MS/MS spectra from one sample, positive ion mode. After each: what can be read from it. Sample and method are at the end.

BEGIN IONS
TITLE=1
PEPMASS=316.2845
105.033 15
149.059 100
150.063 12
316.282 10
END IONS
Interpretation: Tentative composition C18H38NO3+. A better scan would help confirm this. Elutes at 299 s.

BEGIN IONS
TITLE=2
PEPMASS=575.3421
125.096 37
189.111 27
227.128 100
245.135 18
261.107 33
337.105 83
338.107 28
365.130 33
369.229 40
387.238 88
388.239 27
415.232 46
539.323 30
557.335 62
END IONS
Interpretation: Tentative composition C29H51O11+. Elutes at 300 s.
Annotated peaks: 125.096 = C8H13O+; 189.111 = C9H17O4+; 227.128 = C12H19O4+; 369.229 = C20H33O6+; 387.238 = C20H35O7+; 415.232 = C21H35O8+; 539.323 = C29H47O9+ (2 H2O lost)

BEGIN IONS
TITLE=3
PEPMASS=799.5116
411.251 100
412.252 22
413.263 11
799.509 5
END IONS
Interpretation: The ion is C48H72NaO8+. A better scan would help confirm this. Elutes at 301 s.

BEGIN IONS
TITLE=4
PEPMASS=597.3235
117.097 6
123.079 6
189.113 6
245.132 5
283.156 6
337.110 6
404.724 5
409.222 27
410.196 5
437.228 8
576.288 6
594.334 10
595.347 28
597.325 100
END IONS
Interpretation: The ion is C29H50NaO11+. A better scan would help confirm this. Elutes at 301 s.

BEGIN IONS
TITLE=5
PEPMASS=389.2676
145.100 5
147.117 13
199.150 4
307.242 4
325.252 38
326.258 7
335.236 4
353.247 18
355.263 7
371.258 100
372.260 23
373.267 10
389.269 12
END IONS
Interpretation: Tentatively 3,12-Diketocholanic acid, CC(CCC(=O)O)C1CCC2C3CCC4CC(=O)CCC4(C)C3CC(=O)C12C or a related isomer (C24H36O4, [M+H]+). Class: Steroids and steroid derivatives. Elutes at 301 s.
Structure candidates for C24H36O4 [M+H]+, most likely first: 3,12-Diketocholanic acid, CC(CCC(=O)O)C1CCC2C3CCC4CC(=O)CCC4(C)C3CC(=O)C12C (0.32); 7,12-Dioxo-5beta-cholan-24-oic acid, CC(CCC(=O)O)C1CCC2C3C(=O)CC4CCCCC4(C)C3CC(=O)C12C (0.05); something else (0.63)
Annotated peaks: 145.100 = C11H13+; 147.117 = C11H15+; 307.242 = C23H31+ (CH6O4 lost); 325.252 = C23H33O+ (CH2O2 + H2O lost); 335.236 = C24H31O+ (3 H2O lost); 353.247 = C24H33O2+ (2 H2O lost); 371.258 = C24H35O3+ (H2O lost); 389.269 = C24H37O4+ (precursor)

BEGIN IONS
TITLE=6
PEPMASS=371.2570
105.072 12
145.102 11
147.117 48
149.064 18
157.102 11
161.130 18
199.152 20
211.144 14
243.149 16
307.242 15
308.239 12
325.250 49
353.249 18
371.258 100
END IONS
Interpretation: Neutral losses: CH2O2 to 325.250, CH2O2 + H2O to 307.242. Low-mass fragments fit 147.117 C11H15+, 145.102 C11H13+. Elutes at 301 s.

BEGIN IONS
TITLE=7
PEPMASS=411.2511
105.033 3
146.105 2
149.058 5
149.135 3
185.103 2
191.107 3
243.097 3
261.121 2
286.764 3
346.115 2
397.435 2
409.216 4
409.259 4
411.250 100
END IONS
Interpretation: Tentative composition C24H36NaO4+. A better scan would help confirm this. Elutes at 301 s.

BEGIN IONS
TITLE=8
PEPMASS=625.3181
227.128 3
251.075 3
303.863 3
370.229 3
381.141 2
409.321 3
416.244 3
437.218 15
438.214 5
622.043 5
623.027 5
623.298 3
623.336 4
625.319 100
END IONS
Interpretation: Tentative composition C30H50NaO12+. A better scan would help confirm this. Elutes at 305 s.

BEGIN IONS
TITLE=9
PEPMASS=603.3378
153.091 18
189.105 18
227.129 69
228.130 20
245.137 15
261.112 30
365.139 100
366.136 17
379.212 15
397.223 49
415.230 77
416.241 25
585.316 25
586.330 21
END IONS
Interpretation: The ion is C30H51O12+. A better scan would help confirm this. Elutes at 306 s.
Annotated peaks: 153.091 = C9H13O2+; 227.129 = C12H19O4+; 245.137 = C12H21O5+; 261.112 = C15H17O4+; 379.212 = C21H31O6+; 397.223 = C21H33O7+; 415.230 = C21H35O8+; 416.241 = C21H36O8+•

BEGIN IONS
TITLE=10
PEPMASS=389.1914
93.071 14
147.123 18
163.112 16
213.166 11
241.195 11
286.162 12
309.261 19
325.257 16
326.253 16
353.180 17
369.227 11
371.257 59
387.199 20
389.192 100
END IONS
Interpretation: The ion is C20H30NaO6+. A better scan would help confirm this. Much of the strong signal is not assigned to this ion. Elutes at 307 s.

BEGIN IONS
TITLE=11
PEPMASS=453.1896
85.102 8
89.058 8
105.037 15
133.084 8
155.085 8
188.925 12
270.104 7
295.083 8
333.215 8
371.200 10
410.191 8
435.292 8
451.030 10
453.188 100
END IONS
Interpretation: Tentative composition C24H30NaO7+. Another ion of the same compound would help confirm this. Elutes at 308 s.

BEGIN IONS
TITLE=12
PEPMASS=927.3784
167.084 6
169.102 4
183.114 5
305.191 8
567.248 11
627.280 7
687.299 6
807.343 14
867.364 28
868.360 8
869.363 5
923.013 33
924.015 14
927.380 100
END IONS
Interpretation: Low-mass fragments fit 169.102 C13H13+. Elutes at 308 s.

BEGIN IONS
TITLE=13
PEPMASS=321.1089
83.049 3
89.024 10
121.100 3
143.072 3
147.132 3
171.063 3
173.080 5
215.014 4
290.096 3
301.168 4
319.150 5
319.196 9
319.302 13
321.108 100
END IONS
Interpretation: Tentative composition C18H18NaO4+. A better scan would help confirm this. Elutes at 309 s.

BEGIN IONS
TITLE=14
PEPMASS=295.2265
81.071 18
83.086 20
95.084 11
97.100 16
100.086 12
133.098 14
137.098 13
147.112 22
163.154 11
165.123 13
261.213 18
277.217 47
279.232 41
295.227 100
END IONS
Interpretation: The ion is C18H31O3+. Elutes at 309 s.

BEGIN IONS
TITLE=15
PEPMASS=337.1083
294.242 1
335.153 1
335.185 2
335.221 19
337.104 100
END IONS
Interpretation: Tentative composition C20H17O5+. May be an in-source fragment. Elutes at 310 s.

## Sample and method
Sample origin: Homo sapiens
Instrument: maXis
Material: feces
Title: Danone fermentation study
MassIVE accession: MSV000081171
